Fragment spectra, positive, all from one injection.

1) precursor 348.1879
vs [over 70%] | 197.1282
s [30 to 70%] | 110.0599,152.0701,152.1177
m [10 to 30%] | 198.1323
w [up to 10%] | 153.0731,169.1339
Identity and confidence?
Ion C16H27N3NaO4+, likely [M+Na]+ of C16H27N3O4; structure open. This scan alone may not settle the call. tR 102 s.
Chance of each structure for C16H27N3O4 [M+Na]+: Ile-Pro-Pro, CCC(C)C(N)C(=O)N1CCCC1C(=O)N1CCCC1C(=O)O, p=16%; Leu-Pro-Pro, CC(C)CC(N)C(=O)N1CCCC1C(=O)N1CCCC1C(=O)O, p=4%; not listed, p=80%
Peaks: m/z 169.1339 C9H17N2O+; m/z 152.1177 C8H14N3+; m/z 152.0701 C8H10NO2+; m/z 110.0599 C6H8NO+

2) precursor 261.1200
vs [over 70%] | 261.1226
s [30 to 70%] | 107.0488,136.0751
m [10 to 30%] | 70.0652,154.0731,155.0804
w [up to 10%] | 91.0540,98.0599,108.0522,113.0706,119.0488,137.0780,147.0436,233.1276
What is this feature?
Likely cyclo(tyrosyl-prolyl), O=C1NC(Cc2ccc(O)cc2)C(=O)N2CCCC12 or a close isomer (C14H16N2O3, [M+H]+). tR 108 s.
Chance of each structure for C14H16N2O3 [M+H]+: cyclo(tyrosyl-prolyl), O=C1NC(Cc2ccc(O)cc2)C(=O)N2CCCC12, p=89%; not listed, p=11%
Peaks: m/z 261.1226 C14H17N2O3+ (precursor); m/z 233.1276 C13H17N2O2+ (CO lost); m/z 155.0804 C7H11N2O2+; m/z 147.0436 C9H7O2+; m/z 136.0751 C8H10NO+; m/z 119.0488 C8H7O+; m/z 113.0706 C5H9N2O+; m/z 107.0488 C7H7O+; m/z 98.0599 C5H8NO+; m/z 91.0540 C7H7+; m/z 70.0652 C4H8N+

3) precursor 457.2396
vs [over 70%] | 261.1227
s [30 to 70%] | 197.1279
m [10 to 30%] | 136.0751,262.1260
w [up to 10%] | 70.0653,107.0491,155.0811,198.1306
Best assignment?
Tentatively Mabetailiamide, CC(C)C1NC(=O)C2CCCN2C(=O)C(Cc2ccc(O)cc2)NC(=O)C2CCCN2C1=O or a related isomer (C24H32N4O5, [M+H]+). tR 109 s.
Chance of each structure for C24H32N4O5 [M+H]+: Mabetailiamide, CC(C)C1NC(=O)C2CCCN2C(=O)C(Cc2ccc(O)cc2)NC(=O)C2CCCN2C1=O, p=60%; not listed, p=40%
Peaks: m/z 261.1227 C14H17N2O3+; m/z 197.1279 C10H17N2O2+; m/z 155.0811 C7H11N2O2+; m/z 136.0751 C8H10NO+; m/z 107.0491 C7H7O+; m/z 70.0653 C4H8N+

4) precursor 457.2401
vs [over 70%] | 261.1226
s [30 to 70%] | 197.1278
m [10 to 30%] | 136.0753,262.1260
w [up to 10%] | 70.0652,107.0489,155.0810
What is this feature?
Tentatively Mabetailiamide, CC(C)C1NC(=O)C2CCCN2C(=O)C(Cc2ccc(O)cc2)NC(=O)C2CCCN2C1=O or a related isomer (C24H32N4O5, [M+H]+). Class: Carboxylic acids and derivatives. tR 111 s.
Chance of each structure for C24H32N4O5 [M+H]+: Mabetailiamide, CC(C)C1NC(=O)C2CCCN2C(=O)C(Cc2ccc(O)cc2)NC(=O)C2CCCN2C1=O, p=60%; not listed, p=40%
Peaks: m/z 261.1226 C14H17N2O3+; m/z 197.1278 C10H17N2O2+; m/z 155.0810 C7H11N2O2+; m/z 136.0753 C8H10NO+; m/z 107.0489 C7H7O+; m/z 70.0652 C4H8N+

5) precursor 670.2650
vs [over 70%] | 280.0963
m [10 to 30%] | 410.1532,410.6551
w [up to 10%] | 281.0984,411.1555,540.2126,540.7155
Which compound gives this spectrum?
Ranked ion formulas (unconfirmed): C38H40NO10+ (79% of fragment height). tR 113 s.

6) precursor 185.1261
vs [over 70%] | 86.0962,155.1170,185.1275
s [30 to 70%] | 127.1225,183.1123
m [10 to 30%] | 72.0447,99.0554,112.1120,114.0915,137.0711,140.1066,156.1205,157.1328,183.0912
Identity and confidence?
Ion C9H17N2O2+, likely [M+H]+ of C9H16N2O2; structure open. tR 119 s.
Peaks: m/z 185.1275 C9H17N2O2+ (precursor); m/z 157.1328 C8H17N2O+ (CO lost); m/z 155.1170 C8H15N2O+ (CH2O lost); m/z 140.1066 C8H14NO+ (CH3NO lost); m/z 137.0711 C7H9N2O+ (C2H8O lost); m/z 127.1225 C7H15N2+ (C2H2O2 lost); m/z 114.0915 C6H12NO+ (C3H5NO lost); m/z 112.1120 C7H14N+ (C2H3NO2 lost); m/z 99.0554 C4H7N2O+ (C5H10O lost); m/z 86.0962 C5H12N+ (C4H5NO2 lost); m/z 72.0447 C3H6NO+

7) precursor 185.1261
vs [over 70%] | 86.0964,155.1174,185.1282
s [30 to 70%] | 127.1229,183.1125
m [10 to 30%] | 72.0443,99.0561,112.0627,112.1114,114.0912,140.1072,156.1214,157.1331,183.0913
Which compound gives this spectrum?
Ion C9H17N2O2+, likely [M+H]+ of C9H16N2O2; structure open. tR 120 s.
Peaks: m/z 185.1282 C9H17N2O2+ (precursor); m/z 157.1331 C8H17N2O+ (CO lost); m/z 155.1174 C8H15N2O+ (CH2O lost); m/z 140.1072 C8H14NO+ (CH3NO lost); m/z 127.1229 C7H15N2+ (C2H2O2 lost); m/z 114.0912 C6H12NO+ (C3H5NO lost); m/z 112.1114 C7H14N+ (C2H3NO2 lost); m/z 99.0561 C4H7N2O+ (C5H10O lost); m/z 86.0964 C5H12N+ (C4H5NO2 lost); m/z 72.0443 C3H6NO+

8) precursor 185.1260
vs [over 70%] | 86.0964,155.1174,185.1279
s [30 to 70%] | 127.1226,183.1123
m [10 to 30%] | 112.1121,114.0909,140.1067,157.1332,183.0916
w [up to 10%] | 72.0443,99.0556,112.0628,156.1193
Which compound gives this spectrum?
Ion C9H17N2O2+, likely [M+H]+ of C9H16N2O2; structure open. tR 122 s.
Peaks: m/z 185.1279 C9H17N2O2+ (precursor); m/z 157.1332 C8H17N2O+ (CO lost); m/z 155.1174 C8H15N2O+ (CH2O lost); m/z 140.1067 C8H14NO+ (CH3NO lost); m/z 127.1226 C7H15N2+ (C2H2O2 lost); m/z 114.0909 C6H12NO+ (C3H5NO lost); m/z 112.1121 C7H14N+ (C2H3NO2 lost); m/z 99.0556 C4H7N2O+ (C5H10O lost); m/z 86.0964 C5H12N+ (C4H5NO2 lost); m/z 72.0443 C3H6NO+

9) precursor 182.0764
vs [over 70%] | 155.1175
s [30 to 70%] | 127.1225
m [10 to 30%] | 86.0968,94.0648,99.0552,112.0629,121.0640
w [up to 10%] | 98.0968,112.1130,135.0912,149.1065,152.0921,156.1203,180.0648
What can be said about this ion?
No annotation. tR 129 s.

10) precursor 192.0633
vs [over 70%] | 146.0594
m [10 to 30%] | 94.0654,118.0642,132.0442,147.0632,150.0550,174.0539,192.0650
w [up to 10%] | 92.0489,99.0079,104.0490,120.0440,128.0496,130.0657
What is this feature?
[M+H]+ of C10H9NO3; best candidate, uncertain: (2-oxo-2,3-dihydro-1H-indol-3-yl)acetic acid, O=C(O)CC1C(O)=Nc2ccccc21. tR 130 s.
Chance of each structure for C10H9NO3 [M+H]+: (2-oxo-2,3-dihydro-1H-indol-3-yl)acetic acid, O=C(O)CC1C(O)=Nc2ccccc21, p=58%; 5-hydroxyindole-3-acetic acid, O=C(O)Cc1c[nH]c2ccc(O)cc12, p=5%; not listed, p=37%
Peaks: m/z 192.0650 C10H10NO3+ (precursor); m/z 174.0539 C10H8NO2+ (H2O lost); m/z 150.0550 C8H8NO2+ (C2H2O lost); m/z 146.0594 C9H8NO+ (CH2O2 lost); m/z 132.0442 C8H6NO+ (C2H4O2 lost); m/z 130.0657 C9H8N+ (CH2O3 lost); m/z 128.0496 C9H6N+ (CH2O2 + H2O lost); m/z 120.0440 C7H6NO+ (C3H4O2 lost); m/z 118.0642 C8H8N+ (C2H2O3 lost); m/z 104.0490 C7H6N+ (C3H4O3 lost); m/z 99.0079 C4H3O3+ (C6H7N lost); m/z 94.0654 C6H8N+ (C4H2O3 lost); m/z 92.0489 C6H6N+

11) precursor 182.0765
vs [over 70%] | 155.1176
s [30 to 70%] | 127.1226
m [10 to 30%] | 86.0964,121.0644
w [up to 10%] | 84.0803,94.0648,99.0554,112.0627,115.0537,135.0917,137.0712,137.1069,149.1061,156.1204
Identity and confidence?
Unassigned. tR 131 s.

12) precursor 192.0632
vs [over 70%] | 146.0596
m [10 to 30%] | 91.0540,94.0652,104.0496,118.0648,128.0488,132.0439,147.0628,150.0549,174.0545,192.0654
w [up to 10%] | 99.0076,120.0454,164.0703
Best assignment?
Ion C10H10NO3+, likely [M+H]+ of C10H9NO3; structure open. tR 132 s.
Peaks: m/z 192.0654 C10H10NO3+ (precursor); m/z 174.0545 C10H8NO2+ (H2O lost); m/z 164.0703 C9H10NO2+ (CO lost); m/z 150.0549 C8H8NO2+ (C2H2O lost); m/z 146.0596 C9H8NO+ (CH2O2 lost); m/z 132.0439 C8H6NO+ (C2H4O2 lost); m/z 128.0488 C9H6N+ (CH2O2 + H2O lost); m/z 120.0454 C7H6NO+ (C3H4O2 lost); m/z 118.0648 C8H8N+ (C2H2O3 lost); m/z 104.0496 C7H6N+ (C3H4O3 lost); m/z 99.0076 C4H3O3+ (C6H7N lost); m/z 94.0652 C6H8N+ (C4H2O3 lost); m/z 91.0540 C7H7+

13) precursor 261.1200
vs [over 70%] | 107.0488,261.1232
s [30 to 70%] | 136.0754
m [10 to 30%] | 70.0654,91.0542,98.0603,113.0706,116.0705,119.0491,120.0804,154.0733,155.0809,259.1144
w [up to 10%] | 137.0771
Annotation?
Likely cyclo(tyrosyl-prolyl), O=C1NC(Cc2ccc(O)cc2)C(=O)N2CCCC12 or a close isomer (C14H16N2O3, [M+H]+). Class: Carboxylic acids and derivatives. tR 133 s.
Chance of each structure for C14H16N2O3 [M+H]+: cyclo(tyrosyl-prolyl), O=C1NC(Cc2ccc(O)cc2)C(=O)N2CCCC12, p=87%; not listed, p=13%
Peaks: m/z 261.1232 C14H17N2O3+ (precursor); m/z 155.0809 C7H11N2O2+; m/z 136.0754 C8H10NO+; m/z 120.0804 C8H10N+; m/z 119.0491 C8H7O+; m/z 116.0705 C5H10NO2+; m/z 113.0706 C5H9N2O+; m/z 107.0488 C7H7O+; m/z 98.0603 C5H8NO+; m/z 91.0542 C7H7+; m/z 70.0654 C4H8N+

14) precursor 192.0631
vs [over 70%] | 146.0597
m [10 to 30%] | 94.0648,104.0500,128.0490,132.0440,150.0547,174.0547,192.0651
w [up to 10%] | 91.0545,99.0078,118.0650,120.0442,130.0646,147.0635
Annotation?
Ion C10H10NO3+, likely [M+H]+ of C10H9NO3; structure open. tR 133 s.
Peaks: m/z 192.0651 C10H10NO3+ (precursor); m/z 174.0547 C10H8NO2+ (H2O lost); m/z 150.0547 C8H8NO2+ (C2H2O lost); m/z 146.0597 C9H8NO+ (CH2O2 lost); m/z 132.0440 C8H6NO+ (C2H4O2 lost); m/z 130.0646 C9H8N+ (CH2O3 lost); m/z 128.0490 C9H6N+ (CH2O2 + H2O lost); m/z 120.0442 C7H6NO+ (C3H4O2 lost); m/z 118.0650 C8H8N+ (C2H2O3 lost); m/z 104.0500 C7H6N+ (C3H4O3 lost); m/z 99.0078 C4H3O3+ (C6H7N lost); m/z 94.0648 C6H8N+ (C4H2O3 lost); m/z 91.0545 C7H7+

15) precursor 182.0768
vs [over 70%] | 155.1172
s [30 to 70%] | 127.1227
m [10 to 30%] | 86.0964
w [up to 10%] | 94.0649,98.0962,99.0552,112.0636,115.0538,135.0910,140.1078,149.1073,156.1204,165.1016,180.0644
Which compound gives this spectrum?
Fragments with one fitting formula: 98.0962 C6H12N+, 86.0964 C5H12N+. Possible markers: 86.0964 (leucine or isoleucine immonium). tR 133 s.

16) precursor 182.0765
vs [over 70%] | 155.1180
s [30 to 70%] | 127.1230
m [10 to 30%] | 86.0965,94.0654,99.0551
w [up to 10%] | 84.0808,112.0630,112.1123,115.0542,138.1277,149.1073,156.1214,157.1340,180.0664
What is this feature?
Fragments with one fitting formula: 94.0654 C6H8N+. tR 136 s.

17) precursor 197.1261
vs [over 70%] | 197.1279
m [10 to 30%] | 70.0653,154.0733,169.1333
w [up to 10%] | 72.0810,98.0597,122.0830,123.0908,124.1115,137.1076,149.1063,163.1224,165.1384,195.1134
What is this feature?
Fragments with one fitting formula: 72.0810 C4H10N+, 70.0653 C4H8N+. Possible markers: 70.0653 (proline immonium). tR 137 s.

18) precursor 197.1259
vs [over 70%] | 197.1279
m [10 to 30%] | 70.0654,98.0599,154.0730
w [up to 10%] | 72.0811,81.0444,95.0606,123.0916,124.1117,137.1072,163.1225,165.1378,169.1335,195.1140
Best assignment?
Fragments with one fitting formula: 123.0916 C7H11N2+, 72.0811 C4H10N+, 70.0654 C4H8N+. Possible markers: 70.0654 (proline immonium). tR 139 s.

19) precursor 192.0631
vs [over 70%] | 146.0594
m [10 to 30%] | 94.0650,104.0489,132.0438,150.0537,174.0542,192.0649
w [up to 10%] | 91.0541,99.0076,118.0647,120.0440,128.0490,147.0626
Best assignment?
Ion C10H10NO3+, likely [M+H]+ of C10H9NO3; structure open. tR 145 s.
Peaks: m/z 192.0649 C10H10NO3+ (precursor); m/z 174.0542 C10H8NO2+ (H2O lost); m/z 150.0537 C8H8NO2+ (C2H2O lost); m/z 146.0594 C9H8NO+ (CH2O2 lost); m/z 132.0438 C8H6NO+ (C2H4O2 lost); m/z 128.0490 C9H6N+ (CH2O2 + H2O lost); m/z 120.0440 C7H6NO+ (C3H4O2 lost); m/z 118.0647 C8H8N+ (C2H2O3 lost); m/z 104.0489 C7H6N+ (C3H4O3 lost); m/z 99.0076 C4H3O3+ (C6H7N lost); m/z 94.0650 C6H8N+ (C4H2O3 lost); m/z 91.0541 C7H7+

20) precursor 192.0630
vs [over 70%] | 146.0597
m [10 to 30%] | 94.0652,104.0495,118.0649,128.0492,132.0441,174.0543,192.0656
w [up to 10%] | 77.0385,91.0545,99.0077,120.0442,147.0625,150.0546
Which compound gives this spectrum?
Ion C10H10NO3+, likely [M+H]+ of C10H9NO3; structure open. tR 147 s.
Peaks: m/z 192.0656 C10H10NO3+ (precursor); m/z 174.0543 C10H8NO2+ (H2O lost); m/z 150.0546 C8H8NO2+ (C2H2O lost); m/z 146.0597 C9H8NO+ (CH2O2 lost); m/z 132.0441 C8H6NO+ (C2H4O2 lost); m/z 128.0492 C9H6N+ (CH2O2 + H2O lost); m/z 120.0442 C7H6NO+ (C3H4O2 lost); m/z 118.0649 C8H8N+ (C2H2O3 lost); m/z 104.0495 C7H6N+ (C3H4O3 lost); m/z 99.0077 C4H3O3+ (C6H7N lost); m/z 94.0652 C6H8N+ (C4H2O3 lost); m/z 91.0545 C7H7+; m/z 77.0385 C6H5+

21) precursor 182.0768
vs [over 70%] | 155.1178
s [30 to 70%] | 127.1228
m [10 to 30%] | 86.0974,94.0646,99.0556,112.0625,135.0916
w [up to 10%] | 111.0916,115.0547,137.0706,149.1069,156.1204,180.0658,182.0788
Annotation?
Unassigned. tR 149 s.

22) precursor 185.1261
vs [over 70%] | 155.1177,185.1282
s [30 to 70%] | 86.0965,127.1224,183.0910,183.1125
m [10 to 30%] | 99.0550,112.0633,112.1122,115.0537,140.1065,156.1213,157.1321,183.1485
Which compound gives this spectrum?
Ion C9H17N2O2+, likely [M+H]+ of C9H16N2O2; structure open. tR 149 s.
Peaks: m/z 185.1282 C9H17N2O2+ (precursor); m/z 157.1321 C8H17N2O+ (CO lost); m/z 155.1177 C8H15N2O+ (CH2O lost); m/z 140.1065 C8H14NO+ (CH3NO lost); m/z 127.1224 C7H15N2+ (C2H2O2 lost); m/z 112.1122 C7H14N+ (C2H3NO2 lost); m/z 99.0550 C4H7N2O+ (C5H10O lost); m/z 86.0965 C5H12N+ (C4H5NO2 lost)

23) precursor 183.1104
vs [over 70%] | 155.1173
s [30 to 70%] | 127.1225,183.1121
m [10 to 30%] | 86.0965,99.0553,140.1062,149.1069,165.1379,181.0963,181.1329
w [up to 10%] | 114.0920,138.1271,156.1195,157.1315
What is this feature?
Fragments with one fitting formula: 127.1225 C7H15N2+, 86.0965 C5H12N+. Possible markers: 86.0965 (leucine or isoleucine immonium). tR 153 s.

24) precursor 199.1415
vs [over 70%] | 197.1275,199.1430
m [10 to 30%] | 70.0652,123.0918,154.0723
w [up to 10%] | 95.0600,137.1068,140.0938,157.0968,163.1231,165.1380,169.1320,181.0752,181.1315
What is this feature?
Ion C10H19N2O2+, likely [M+H]+ of C10H18N2O2; structure open. tR 155 s.

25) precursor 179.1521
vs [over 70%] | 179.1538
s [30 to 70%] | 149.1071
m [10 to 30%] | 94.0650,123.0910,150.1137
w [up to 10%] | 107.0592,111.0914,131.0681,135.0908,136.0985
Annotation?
Ion C11H19N2+, likely [M+H]+ of C11H18N2; structure open. tR 158 s.
Chance of each structure for C11H18N2 [M+H]+: 2-butan-2-yl-3,5,6-trimethylpyrazine, CCC(C)c1nc(C)c(C)nc1C, p=45%; CCC(C)c1cnc(C(C)C)cn1, p=10%; CCCc1nc(C)c(CC)nc1C (in silico), p=4%; not listed, p=41%
Peaks: m/z 179.1538 C11H19N2+ (precursor); m/z 149.1071 C9H13N2+ (C2H6 lost); m/z 135.0908 C8H11N2+ (C3H8 lost); m/z 123.0910 C7H11N2+ (C4H8 lost); m/z 111.0914 C6H11N2+ (C5H8 lost); m/z 107.0592 C6H7N2+ (C5H12 lost); m/z 94.0650 C6H8N+ (C5H11N lost)

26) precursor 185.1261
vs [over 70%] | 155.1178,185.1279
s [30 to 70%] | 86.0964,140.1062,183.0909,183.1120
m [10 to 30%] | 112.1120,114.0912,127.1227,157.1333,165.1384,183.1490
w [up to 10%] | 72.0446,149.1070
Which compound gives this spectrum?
Ion C9H17N2O2+, likely [M+H]+ of C9H16N2O2; structure open. tR 159 s.
Peaks: m/z 185.1279 C9H17N2O2+ (precursor); m/z 157.1333 C8H17N2O+ (CO lost); m/z 155.1178 C8H15N2O+ (CH2O lost); m/z 149.1070 C9H13N2+ (2 H2O lost); m/z 140.1062 C8H14NO+ (CH3NO lost); m/z 127.1227 C7H15N2+ (C2H2O2 lost); m/z 114.0912 C6H12NO+ (C3H5NO lost); m/z 112.1120 C7H14N+ (C2H3NO2 lost); m/z 86.0964 C5H12N+ (C4H5NO2 lost); m/z 72.0446 C3H6NO+

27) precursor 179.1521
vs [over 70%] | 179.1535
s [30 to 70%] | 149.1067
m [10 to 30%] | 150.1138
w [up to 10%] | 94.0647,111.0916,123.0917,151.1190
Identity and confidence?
Ion C11H19N2+, likely [M+H]+ of C11H18N2; structure open. tR 160 s.
Chance of each structure for C11H18N2 [M+H]+: 2-butan-2-yl-3,5,6-trimethylpyrazine, CCC(C)c1nc(C)c(C)nc1C, p=45%; CCC(C)c1cnc(C(C)C)cn1, p=10%; CCCc1nc(C)c(CC)nc1C (in silico), p=4%; not listed, p=41%
Peaks: m/z 179.1535 C11H19N2+ (precursor); m/z 149.1067 C9H13N2+ (C2H6 lost); m/z 123.0917 C7H11N2+ (C4H8 lost); m/z 111.0916 C6H11N2+ (C5H8 lost); m/z 94.0647 C6H8N+ (C5H11N lost)

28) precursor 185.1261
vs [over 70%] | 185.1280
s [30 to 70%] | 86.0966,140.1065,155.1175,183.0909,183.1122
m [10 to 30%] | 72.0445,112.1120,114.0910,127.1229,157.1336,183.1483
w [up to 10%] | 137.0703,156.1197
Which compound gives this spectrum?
Ion C9H17N2O2+, likely [M+H]+ of C9H16N2O2; structure open. tR 161 s.
Peaks: m/z 185.1280 C9H17N2O2+ (precursor); m/z 157.1336 C8H17N2O+ (CO lost); m/z 155.1175 C8H15N2O+ (CH2O lost); m/z 140.1065 C8H14NO+ (CH3NO lost); m/z 137.0703 C7H9N2O+ (C2H8O lost); m/z 127.1229 C7H15N2+ (C2H2O2 lost); m/z 114.0910 C6H12NO+ (C3H5NO lost); m/z 112.1120 C7H14N+ (C2H3NO2 lost); m/z 86.0966 C5H12N+ (C4H5NO2 lost); m/z 72.0445 C3H6NO+

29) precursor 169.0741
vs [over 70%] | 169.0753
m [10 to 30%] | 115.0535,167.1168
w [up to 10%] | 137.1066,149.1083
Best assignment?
Tentatively Norharman, c1ccc2c(c1)[nH]c1cnccc12 or a related isomer (C11H8N2, [M+H]+). tR 164 s.

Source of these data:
Species: Burkholderia
MS platform: impact
This injection: strain: Burkholderia cenocepacia K56-2; time: 48 h; medium: LB; extract: ethyl acetate
Study: Burkholderia trimethoprim LB
Keywords: Burkholderia, Trimethoprim
MassIVE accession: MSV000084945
